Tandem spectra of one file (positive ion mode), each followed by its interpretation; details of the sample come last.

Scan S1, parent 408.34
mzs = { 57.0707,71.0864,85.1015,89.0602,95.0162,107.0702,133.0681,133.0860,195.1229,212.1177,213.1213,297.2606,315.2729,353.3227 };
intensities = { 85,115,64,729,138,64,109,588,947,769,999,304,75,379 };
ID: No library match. No formula scored well. Small ions: 133.0860 C6H13O3+, 107.0702 C4H11O3+, 89.0602 C4H9O2+, 85.1015 C6H13+. Commonly read as 133.0860 (polyethylene glycol unit), 89.0602 (polyethylene glycol unit), though other structures fit. It comes off at 19.5 min.

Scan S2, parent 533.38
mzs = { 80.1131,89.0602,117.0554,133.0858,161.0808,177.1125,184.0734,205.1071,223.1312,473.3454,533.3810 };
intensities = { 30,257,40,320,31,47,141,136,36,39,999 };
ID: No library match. No formula scored well. Small ions: 133.0858 C6H13O3+, 117.0554 C5H9O3+, 89.0602 C4H9O2+. Commonly read as 133.0858 (polyethylene glycol unit), 89.0602 (polyethylene glycol unit), though other structures fit. It comes off at 19.6 min.

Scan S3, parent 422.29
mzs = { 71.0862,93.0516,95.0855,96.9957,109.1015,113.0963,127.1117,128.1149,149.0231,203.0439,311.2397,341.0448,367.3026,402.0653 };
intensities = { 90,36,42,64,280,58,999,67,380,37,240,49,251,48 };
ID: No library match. No formula scored well. Small ions: 127.1117 C8H15O+, 113.0963 C7H13O+, 109.1015 C8H13+, 71.0862 C5H11+. It comes off at 19.7 min.

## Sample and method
Sample origin: Theonella swinhoei
MS platform: Q Exactive
Study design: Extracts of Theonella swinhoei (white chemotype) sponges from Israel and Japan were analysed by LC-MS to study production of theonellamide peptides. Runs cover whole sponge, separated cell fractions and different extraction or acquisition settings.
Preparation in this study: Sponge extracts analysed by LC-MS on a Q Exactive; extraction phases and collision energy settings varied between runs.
Sample metadata: material: sponge tissue
Title: Theonella swinhoei (white chemotype)
